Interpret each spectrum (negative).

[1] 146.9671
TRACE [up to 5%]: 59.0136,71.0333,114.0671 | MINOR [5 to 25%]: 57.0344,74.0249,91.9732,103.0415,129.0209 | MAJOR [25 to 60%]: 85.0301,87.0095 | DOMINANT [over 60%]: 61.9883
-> Formula: undetermined. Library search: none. The spectrum may be mixed. Retention time: 233 s. CE 53.

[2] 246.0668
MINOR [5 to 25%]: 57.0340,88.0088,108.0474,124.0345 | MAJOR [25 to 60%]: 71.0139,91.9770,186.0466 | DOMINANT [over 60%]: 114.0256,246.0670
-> Precursor loses C2H4O2 to 186.0466, C5H8O4 to 114.0256. Formula: undetermined. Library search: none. Retention time: 233 s. CE 53.

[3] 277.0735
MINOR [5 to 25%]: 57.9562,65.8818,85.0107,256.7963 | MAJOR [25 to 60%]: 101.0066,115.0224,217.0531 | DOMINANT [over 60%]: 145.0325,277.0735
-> Precursor loses C2H4O2 to 217.0531, C5H8O4 to 145.0325, C6H10O5 to 115.0224. Formula: undetermined. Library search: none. Retention time: 233 s. CE 53.

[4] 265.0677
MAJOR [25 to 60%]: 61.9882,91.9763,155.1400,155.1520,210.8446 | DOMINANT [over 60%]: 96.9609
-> Ion formula probably C8H13N2O8-. This scan alone may not settle the call. Some main peaks are unassigned, so the spectrum may be mixed. Retention time: 236 s. CE 53.

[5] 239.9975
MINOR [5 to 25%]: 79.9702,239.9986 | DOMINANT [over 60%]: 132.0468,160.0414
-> Ion formula probably C9H6NO5S-. This scan alone may not settle the call. Retention time: 237 s. CE 53.
Assigned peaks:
  239.9986 C9H6NO5S- precursor
  160.0414 C9H6NO2- (SO3 lost)
  132.0468 C8H6NO-

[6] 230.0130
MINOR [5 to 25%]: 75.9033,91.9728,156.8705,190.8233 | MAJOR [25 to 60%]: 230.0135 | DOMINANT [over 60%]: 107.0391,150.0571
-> C8H9NO5S, seen as [M-H]-; assigned to Paracetamol sulfate, CC(=O)Nc1ccc(OS(=O)(=O)O)cc1. Retention time: 237 s. CE 53.

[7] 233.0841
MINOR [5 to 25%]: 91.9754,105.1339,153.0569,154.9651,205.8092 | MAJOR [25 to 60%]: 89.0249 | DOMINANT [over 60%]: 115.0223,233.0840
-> Tentative formulas, best first: C10H17O4S- (score 0.14, explains 41%). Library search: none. Retention time: 239 s. CE 53.

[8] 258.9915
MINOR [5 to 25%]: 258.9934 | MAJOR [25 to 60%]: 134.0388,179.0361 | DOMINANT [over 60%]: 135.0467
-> Ion formula probably C9H7O7S-. The call may need more than this one scan. Some main peaks are unassigned, so the spectrum may be mixed. Retention time: 239 s. CE 53.

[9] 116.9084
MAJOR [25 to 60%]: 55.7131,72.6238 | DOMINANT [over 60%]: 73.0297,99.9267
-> Reads as inorganic or metal-containing ion. This scan alone may not settle the call. The spectrum may be mixed. Retention time: 240 s. CE 53.

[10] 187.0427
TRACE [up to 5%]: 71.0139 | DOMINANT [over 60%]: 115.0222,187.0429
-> Ion C8H11O3S-, likely [M-H]- of C8H12O3S; structure open. This scan alone may not settle the call. Retention time: 242 s. CE 53.
Assigned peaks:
  187.0429 C8H11O3S- precursor
  115.0222 C5H7OS- (C3H4O2 lost)
  71.0139 C3H3O2-

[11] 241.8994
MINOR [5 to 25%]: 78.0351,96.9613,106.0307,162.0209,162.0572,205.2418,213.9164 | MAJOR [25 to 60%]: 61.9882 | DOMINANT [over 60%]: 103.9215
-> Reads as inorganic or metal-containing ion. This scan alone may not settle the call. Retention time: 243 s. CE 53.

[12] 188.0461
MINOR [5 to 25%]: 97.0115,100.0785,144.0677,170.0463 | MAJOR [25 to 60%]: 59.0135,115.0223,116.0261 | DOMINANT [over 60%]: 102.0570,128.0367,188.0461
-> Ion formula probably C8H11O3S-. What was isolated is the M+1 isotope of that ion. The spectrum may be mixed. Retention time: 243 s. CE 53.

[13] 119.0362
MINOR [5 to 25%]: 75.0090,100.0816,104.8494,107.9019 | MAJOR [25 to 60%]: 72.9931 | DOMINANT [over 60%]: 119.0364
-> Ion formula probably C5H3N4-. Retention time: 246 s. CE 53.

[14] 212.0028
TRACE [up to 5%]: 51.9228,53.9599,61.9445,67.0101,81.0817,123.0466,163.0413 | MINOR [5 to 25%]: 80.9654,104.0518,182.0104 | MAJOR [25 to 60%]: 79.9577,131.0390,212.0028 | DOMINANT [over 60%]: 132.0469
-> Ion formula probably C8H6NO4S-. This scan alone may not settle the call. Retention time: 246 s. CE 53.
Assigned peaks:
  212.0028 C8H6NO4S- precursor
  132.0469 C8H6NO- (SO3 lost)
  131.0390 C8H5NO-•
  104.0518 C7H6N-
  80.9654 HO3S-

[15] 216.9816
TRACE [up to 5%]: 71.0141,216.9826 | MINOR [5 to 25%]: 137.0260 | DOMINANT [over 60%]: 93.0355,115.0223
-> Ion formula probably C7H5O6S-. The spectrum may be mixed. Retention time: 246 s. CE 53.

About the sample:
Organism: Rattus norvegicus
MS platform: Thermo Q Exactive Orbitrap
Material: serum
Treatment: vehicle (saline)
Time: 3 weeks treatment
Health: control (group housed)
Run details: chromatography: HILIC; SeQuant ZIC-HILIC (150 x 2.1mm,5um); group: Control
Data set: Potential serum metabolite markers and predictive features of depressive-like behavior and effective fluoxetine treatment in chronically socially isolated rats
